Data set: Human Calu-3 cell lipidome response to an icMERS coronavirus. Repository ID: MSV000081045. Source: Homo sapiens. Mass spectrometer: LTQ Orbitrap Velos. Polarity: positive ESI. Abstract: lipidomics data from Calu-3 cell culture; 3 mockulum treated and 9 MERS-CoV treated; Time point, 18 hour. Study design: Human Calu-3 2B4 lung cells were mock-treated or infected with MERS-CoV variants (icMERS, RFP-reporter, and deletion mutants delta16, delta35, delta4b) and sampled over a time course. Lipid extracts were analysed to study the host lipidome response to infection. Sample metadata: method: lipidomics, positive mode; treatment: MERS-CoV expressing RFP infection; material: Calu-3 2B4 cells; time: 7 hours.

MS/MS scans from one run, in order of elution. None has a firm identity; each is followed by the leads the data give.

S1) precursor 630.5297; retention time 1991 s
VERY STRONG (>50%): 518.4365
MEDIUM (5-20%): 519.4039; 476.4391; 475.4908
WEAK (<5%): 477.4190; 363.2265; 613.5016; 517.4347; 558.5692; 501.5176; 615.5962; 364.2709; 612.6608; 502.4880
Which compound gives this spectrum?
Reads as inorganic or metal-containing ion. This scan alone may not settle the call. Estimated probability 0.78.

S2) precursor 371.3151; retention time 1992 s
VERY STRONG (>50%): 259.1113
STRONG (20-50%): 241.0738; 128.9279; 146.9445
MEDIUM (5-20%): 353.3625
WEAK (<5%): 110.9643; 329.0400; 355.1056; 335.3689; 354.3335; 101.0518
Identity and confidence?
The ion is C22H43O4+. This scan alone may not settle the call. Some main peaks are unassigned, so the spectrum may be mixed.

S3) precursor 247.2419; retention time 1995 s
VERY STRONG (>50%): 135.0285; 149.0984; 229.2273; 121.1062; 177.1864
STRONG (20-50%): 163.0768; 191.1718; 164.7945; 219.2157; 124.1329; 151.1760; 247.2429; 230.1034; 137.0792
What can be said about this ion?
The ion is C18H31+. This scan alone may not settle the call. Some main peaks are unassigned, so the spectrum may be mixed.

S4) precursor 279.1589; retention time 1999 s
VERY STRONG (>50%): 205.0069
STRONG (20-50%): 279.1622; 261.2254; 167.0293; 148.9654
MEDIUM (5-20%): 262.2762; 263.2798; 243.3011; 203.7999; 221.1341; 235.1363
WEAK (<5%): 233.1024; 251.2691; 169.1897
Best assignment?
The ion is C16H23O4+. This scan alone may not settle the call. Some main peaks are unassigned, so the spectrum may be mixed.

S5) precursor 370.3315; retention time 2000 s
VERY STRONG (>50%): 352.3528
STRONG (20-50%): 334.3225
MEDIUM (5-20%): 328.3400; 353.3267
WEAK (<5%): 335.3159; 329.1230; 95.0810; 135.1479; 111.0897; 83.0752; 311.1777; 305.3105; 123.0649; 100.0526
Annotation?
The ion is C22H44NO3+. This scan alone may not settle the call. Some main peaks are unassigned, so the spectrum may be mixed.

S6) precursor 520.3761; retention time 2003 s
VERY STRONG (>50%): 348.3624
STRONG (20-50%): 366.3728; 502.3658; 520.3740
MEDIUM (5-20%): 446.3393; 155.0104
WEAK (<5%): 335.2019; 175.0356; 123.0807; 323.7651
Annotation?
Probably LPC O-19:2, C27H54NO6P, as [M+H]+. Estimated probability 0.81.
Peak formulas, by exact mass: 155.0104 C3H8O5P+; 348.3624 C24H46N+ (loss of C3H9O6P); 366.3728 C24H48NO+ (loss of C3H7O5P); 446.3393 C24H49NO4P+ (loss of C3H6O2); 502.3658 C27H53NO5P+ (loss of H2O); 520.3740 C27H55NO6P+ (precursor)

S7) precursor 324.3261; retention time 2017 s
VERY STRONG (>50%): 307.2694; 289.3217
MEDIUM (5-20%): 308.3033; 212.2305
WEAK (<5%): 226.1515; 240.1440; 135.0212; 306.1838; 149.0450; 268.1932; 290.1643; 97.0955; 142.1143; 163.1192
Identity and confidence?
Tentative composition C21H42NO+. This scan alone may not settle the call. Some main peaks are unassigned, so the spectrum may be mixed.

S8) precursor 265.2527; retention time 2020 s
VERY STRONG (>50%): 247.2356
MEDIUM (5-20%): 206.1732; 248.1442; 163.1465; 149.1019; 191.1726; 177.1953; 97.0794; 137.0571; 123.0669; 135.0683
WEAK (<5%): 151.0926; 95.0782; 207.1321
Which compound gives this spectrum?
Tentative composition C18H33O+. Some main peaks are unassigned, so the spectrum may be mixed.
